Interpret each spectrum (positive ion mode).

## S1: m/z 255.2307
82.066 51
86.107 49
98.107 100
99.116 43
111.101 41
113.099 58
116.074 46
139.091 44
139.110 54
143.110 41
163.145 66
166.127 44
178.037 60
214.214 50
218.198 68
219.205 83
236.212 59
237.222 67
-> Ion formula probably C16H31O2+. Much of the strong signal is not assigned to this ion. Retention time: 6.0 min.

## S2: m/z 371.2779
95.084 3
109.104 4
121.099 3
141.127 6 C9H17O+
169.160 7 C11H21O+
173.118 4 C9H17O3+ (C12H22O2 lost)
183.138 33 C11H19O2+ (C10H20O3 lost)
184.144 6
229.091 3
229.144 36 C12H21O4+ (C9H18O lost)
230.147 8
251.236 13 C17H31O+ (C4H8O4 lost)
252.237 6
279.231 7 C18H31O2+ (C3H8O3 lost)
353.267 100 C21H37O4+ (H2O lost)
354.267 14
355.268 3
371.281 5 C21H39O5+ precursor
-> A weak lead: MG 18:2;O, C21H38O5, [M+H]+. Retention time: 6.0 min.

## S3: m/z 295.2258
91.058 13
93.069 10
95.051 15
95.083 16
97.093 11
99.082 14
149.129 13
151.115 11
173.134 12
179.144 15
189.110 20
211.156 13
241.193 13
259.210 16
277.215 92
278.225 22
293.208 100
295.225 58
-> The ion is C18H31O3+. Retention time: 6.0 min.

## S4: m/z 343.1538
91.056 5 C7H7+
93.077 5
95.090 4
105.032 10 C7H5O+ benzoyl
107.080 4
159.106 6
163.075 100 C10H11O2+ (C10H12O3 lost)
164.078 21
167.145 4
173.096 4
179.147 4
185.156 4
193.127 4
247.232 5
257.105 4
327.261 4
327.282 4
341.256 6
-> Likely Di(propylene glycol) dibenzoate, CC(COCC(C)OC(=O)c1ccccc1)OC(=O)c1ccccc1 (C20H22O5, [M+H]+). Retention time: 6.0 min.
Candidates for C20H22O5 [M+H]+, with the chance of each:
Di(propylene glycol) dibenzoate, CC(COCC(C)OC(=O)c1ccccc1)OC(=O)c1ccccc1 83%
2-(2-benzoyloxypropoxy)propyl benzoate, CC(COC(=O)c1ccccc1)OCC(C)OC(=O)c1ccccc1 4%
other 13%

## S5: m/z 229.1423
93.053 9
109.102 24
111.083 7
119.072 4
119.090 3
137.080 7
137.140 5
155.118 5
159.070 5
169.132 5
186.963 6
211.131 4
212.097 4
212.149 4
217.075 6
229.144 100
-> Ion formula probably C12H21O4+. This spectrum alone may not be enough to confirm it. Retention time: 6.0 min.

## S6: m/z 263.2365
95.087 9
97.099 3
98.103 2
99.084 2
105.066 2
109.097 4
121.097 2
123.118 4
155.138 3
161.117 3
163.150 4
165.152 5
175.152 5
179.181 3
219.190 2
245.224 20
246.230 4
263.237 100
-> The ion is C18H31O+. Retention time: 6.0 min.

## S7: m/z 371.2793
109.102 4 C8H13+
123.116 2
135.116 4
149.130 2
153.127 6 C10H17O+
183.134 4
229.140 3
233.227 5 C17H29+ (C4H10O5 lost)
243.202 3
251.236 7 C17H31O+ (C4H8O4 lost)
261.211 5
262.229 2
279.230 24 C18H31O2+ (C3H8O3 lost)
280.233 6
353.165 2
353.268 100 C21H37O4+ (H2O lost)
354.271 17
355.282 2
-> A weak lead: MG 18:2;O, C21H38O5, [M+H]+. Retention time: 6.0 min.

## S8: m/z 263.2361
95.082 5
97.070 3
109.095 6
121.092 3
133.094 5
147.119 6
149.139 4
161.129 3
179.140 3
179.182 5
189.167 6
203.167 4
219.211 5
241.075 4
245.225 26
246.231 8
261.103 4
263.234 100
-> Ion formula probably C18H31O+. Retention time: 6.1 min.

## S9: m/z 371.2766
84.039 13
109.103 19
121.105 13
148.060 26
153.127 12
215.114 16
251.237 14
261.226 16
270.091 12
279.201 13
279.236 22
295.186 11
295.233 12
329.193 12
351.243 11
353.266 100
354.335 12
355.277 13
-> Ion formula probably C21H39O5+. A better scan would help confirm this. Much of the strong signal is not assigned to this ion. Retention time: 6.1 min.

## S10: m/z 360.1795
105.033 13 C7H5O+
163.075 100 C10H11O2+ (C10H15NO3 lost)
164.077 11
-> [M+NH4]+ of C20H22O5; best candidate, uncertain: Di(propylene glycol) dibenzoate, CC(COCC(C)OC(=O)c1ccccc1)OC(=O)c1ccccc1. Class: Benzene and substituted derivatives. Retention time: 6.1 min.
Candidates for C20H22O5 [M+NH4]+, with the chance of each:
Di(propylene glycol) dibenzoate, CC(COCC(C)OC(=O)c1ccccc1)OC(=O)c1ccccc1 63%
2-(2-benzoyloxypropoxy)propyl benzoate, CC(COC(=O)c1ccccc1)OCC(C)OC(=O)c1ccccc1 14%
2-(1-benzoyloxypropan-2-yloxy)propyl benzoate, CC(COC(=O)c1ccccc1)OC(C)COC(=O)c1ccccc1 6%
3-(3-benzoyloxypropoxy)propyl benzoate, O=C(OCCCOCCCOC(=O)c1ccccc1)c1ccccc1 4%
other 13%

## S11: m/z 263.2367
95.089 13
107.087 4 C8H11+ (C10H20O lost)
109.100 6 C8H13+ (C10H18O lost)
119.086 4 C9H11+ (C9H20O lost)
121.101 4 C9H13+ (C9H18O lost)
123.115 3 C9H15+ (C9H16O lost)
133.099 3
161.133 5 C12H17+ (C6H14O lost)
163.147 6 C12H19+ (C6H12O lost)
165.167 4
175.146 4
179.181 3 C13H23+ (C5H8O lost)
189.169 4
219.190 3
219.213 3 C16H27+ (C2H4O lost)
245.225 28 C18H29+ (H2O lost)
246.230 4
263.236 100 C18H31O+ precursor
-> C18H31O+; most likely C18H32O2 as [M+H-H2O]+. No structure assigned. Retention time: 6.1 min.

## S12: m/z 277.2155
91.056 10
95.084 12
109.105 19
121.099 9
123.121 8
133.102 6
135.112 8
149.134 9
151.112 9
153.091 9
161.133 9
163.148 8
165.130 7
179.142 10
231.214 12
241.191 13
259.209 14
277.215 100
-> Ion formula probably C18H29O2+. Retention time: 6.1 min.

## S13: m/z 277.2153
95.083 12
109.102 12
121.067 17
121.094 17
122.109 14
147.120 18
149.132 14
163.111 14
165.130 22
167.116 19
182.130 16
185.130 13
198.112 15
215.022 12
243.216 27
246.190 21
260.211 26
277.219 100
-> The ion is C18H29O2+. A better scan would help confirm this. Much of the strong signal is not assigned to this ion. Retention time: 6.2 min.

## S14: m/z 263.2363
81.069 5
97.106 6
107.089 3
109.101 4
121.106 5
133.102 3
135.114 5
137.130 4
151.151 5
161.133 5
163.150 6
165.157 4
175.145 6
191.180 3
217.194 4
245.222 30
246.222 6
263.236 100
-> The ion is C18H31O+. Retention time: 6.2 min.

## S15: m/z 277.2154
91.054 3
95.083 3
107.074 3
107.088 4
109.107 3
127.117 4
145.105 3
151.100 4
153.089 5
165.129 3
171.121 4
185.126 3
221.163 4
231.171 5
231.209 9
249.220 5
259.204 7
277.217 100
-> The ion is C18H29O2+. Retention time: 6.2 min.

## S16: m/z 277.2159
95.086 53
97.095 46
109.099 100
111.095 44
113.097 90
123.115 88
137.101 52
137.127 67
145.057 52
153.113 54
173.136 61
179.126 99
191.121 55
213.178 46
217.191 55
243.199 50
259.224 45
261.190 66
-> Small ions: 95.086 C7H11+. No confident formula. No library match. Retention time: 6.2 min.

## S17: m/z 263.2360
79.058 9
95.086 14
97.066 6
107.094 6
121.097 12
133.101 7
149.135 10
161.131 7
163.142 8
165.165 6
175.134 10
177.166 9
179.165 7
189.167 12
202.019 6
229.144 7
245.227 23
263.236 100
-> The ion is C18H31O+. Retention time: 6.3 min.

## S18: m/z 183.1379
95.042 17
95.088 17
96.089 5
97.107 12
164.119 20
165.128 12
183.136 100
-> Ion formula probably C11H19O2+. Retention time: 6.4 min.

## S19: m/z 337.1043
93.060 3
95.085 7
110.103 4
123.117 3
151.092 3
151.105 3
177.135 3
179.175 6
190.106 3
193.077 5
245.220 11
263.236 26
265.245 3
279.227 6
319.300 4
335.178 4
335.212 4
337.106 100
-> Ion formula probably C18H18NaO5+. Another ion of the same compound would help confirm this. Retention time: 6.4 min.

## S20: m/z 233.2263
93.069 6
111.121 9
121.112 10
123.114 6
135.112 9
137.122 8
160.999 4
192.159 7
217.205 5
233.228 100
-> The ion is C17H29+. A better scan would help confirm this. Retention time: 6.4 min.

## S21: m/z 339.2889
95.083 8
97.065 14 C6H9O+
109.100 9 C8H13+
121.100 12 C9H13+
123.119 9
135.109 7
149.132 11 C11H17+ (C10H22O3 lost)
163.153 10
245.187 8
245.226 62 C18H29+ (C3H10O3 lost)
246.226 22
263.198 11
263.237 100 C18H31O+ (C3H8O2 lost)
264.232 11
321.265 12
322.270 10
337.102 64
339.291 14 C21H39O3+ precursor
-> A weak lead: FA 18:2 ester of propylene glycol, C21H38O3, [M+H]+. A better scan would help confirm this. Retention time: 6.4 min.

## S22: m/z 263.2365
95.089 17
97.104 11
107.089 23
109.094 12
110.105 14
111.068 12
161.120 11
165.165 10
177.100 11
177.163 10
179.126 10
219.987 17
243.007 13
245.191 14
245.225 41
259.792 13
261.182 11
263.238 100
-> Ion formula probably C18H31O+. Retention time: 6.4 min.

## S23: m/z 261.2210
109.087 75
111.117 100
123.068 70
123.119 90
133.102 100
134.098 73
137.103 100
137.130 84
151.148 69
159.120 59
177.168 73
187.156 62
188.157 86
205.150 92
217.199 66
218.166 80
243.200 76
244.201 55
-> Ion formula probably C18H29O+. A better scan would help confirm this. Retention time: 6.5 min.

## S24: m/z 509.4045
89.057 12
133.086 53
177.113 49
183.205 8
207.099 47 C12H15O3+
221.131 13
227.233 10
271.258 14
283.163 11
309.192 7 C14H29O7+
315.287 18 C19H39O3+ (C8H18O5 lost)
316.294 9
319.212 11
327.156 7
327.204 85 C14H31O8+ (C13H26 lost)
328.207 8
507.354 33
509.401 100 C27H57O8+ precursor
-> Ion formula probably C27H57O8+. A better scan would help confirm this. Retention time: 6.6 min.

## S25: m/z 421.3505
85.101 6 C6H13+
89.060 10
113.133 7 C8H17+
127.152 7
133.086 31
151.087 4
177.069 5
177.113 6
195.116 5
221.137 8
239.089 4
239.147 82 C10H23O6+ (C13H26 lost)
240.150 7
271.266 8 C17H35O2+ (C6H14O4 lost)
272.256 8
315.287 9 C19H39O3+ (C4H10O3 lost)
407.334 8 C22H47O6+ (CH2 lost)
421.349 100 C23H49O6+ precursor
-> Ion formula probably C23H49O6+. Possibly formed in the source. Retention time: 6.6 min.

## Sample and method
Organism or sample type: Homo sapiens
Mass spectrometer: maXis
Study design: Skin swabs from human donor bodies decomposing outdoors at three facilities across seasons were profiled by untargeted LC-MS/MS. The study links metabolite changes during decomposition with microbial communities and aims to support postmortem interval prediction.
Sample metadata: method: reverse phase C18, positive ESI, maXis II; material: skin swab; clinical group: deceased; treatment: decomposition of donor body outdoors; extract: 80% methanol
Project: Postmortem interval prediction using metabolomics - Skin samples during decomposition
